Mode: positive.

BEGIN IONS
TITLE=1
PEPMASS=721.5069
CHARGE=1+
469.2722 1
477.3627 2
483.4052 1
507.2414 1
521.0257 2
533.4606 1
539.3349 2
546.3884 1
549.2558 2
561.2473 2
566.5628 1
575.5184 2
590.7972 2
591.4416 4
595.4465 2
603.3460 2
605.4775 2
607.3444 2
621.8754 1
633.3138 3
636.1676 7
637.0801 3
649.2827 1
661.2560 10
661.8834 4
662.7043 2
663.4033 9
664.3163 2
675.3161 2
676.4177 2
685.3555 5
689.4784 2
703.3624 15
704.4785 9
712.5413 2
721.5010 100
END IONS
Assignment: Mass differences fit NH3 to 704.4785, CH4O to 689.4784. No confident formula. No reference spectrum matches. Elutes at 1404 s.

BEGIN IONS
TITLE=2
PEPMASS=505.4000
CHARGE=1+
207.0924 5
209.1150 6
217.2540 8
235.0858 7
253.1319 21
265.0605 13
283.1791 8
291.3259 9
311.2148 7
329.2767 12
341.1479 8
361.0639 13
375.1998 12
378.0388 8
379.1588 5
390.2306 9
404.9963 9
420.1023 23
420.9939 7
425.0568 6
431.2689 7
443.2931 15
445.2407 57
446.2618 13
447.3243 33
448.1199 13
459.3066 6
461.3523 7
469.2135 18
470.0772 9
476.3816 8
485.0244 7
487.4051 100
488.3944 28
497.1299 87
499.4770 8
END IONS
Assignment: Best ion formula, uncertain: C30H53N2O4+. A better scan would help confirm this. Some main peaks are unassigned, so the spectrum may be mixed. Elutes at 1407 s.

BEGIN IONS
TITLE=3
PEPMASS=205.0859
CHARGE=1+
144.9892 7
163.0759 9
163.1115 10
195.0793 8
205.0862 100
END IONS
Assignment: Ion formula C12H13O3+; adduct and structure open. A better scan would help confirm this. Elutes at 1408 s.

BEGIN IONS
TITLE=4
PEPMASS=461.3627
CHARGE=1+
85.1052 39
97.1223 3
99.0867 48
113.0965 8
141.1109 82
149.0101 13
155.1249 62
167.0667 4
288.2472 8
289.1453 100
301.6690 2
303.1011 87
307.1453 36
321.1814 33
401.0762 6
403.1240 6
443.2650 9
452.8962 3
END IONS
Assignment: Ion formula C29H49O4+; adduct and structure open. A better scan would help confirm this. Some main peaks are unassigned, so the spectrum may be mixed. Elutes at 1410 s.

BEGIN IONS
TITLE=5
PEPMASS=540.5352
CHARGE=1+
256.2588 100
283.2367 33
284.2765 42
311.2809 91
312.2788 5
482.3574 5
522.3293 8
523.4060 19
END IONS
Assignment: Ion formula C34H70NO3+; adduct and structure open. A better scan would help confirm this. Elutes at 1411 s.

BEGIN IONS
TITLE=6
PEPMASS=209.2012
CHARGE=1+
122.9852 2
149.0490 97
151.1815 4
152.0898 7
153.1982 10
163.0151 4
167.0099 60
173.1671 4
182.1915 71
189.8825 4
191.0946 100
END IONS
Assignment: Ion formula C13H25N2+; adduct and structure open. A better scan would help confirm this. Some main peaks are unassigned, so the spectrum may be mixed. Elutes at 1413 s.

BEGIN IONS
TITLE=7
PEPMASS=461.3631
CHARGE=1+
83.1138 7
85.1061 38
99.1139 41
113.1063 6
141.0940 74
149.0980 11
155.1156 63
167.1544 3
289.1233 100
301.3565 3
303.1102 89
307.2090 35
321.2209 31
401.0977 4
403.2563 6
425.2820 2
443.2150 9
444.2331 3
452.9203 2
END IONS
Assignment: Best ion formula, uncertain: C29H49O4+. A better scan would help confirm this. Some main peaks are unassigned, so the spectrum may be mixed. Elutes at 1423 s.

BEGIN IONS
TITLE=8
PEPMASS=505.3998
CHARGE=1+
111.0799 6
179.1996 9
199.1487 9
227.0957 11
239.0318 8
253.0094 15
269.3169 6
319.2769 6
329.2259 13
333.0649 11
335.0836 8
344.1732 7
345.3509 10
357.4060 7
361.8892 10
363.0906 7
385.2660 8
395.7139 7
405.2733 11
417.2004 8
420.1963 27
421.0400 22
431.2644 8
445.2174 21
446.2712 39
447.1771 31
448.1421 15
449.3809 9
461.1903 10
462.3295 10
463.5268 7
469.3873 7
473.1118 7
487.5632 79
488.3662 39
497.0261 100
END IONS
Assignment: Best ion formula, uncertain: C30H53N2O4+. A better scan would help confirm this. Some main peaks are unassigned, so the spectrum may be mixed. Elutes at 1431 s.

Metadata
Mass spectrometer: LTQ Velos ETD
Method: lipidomics LC-MS/MS positive mode
Run type: blank
Project: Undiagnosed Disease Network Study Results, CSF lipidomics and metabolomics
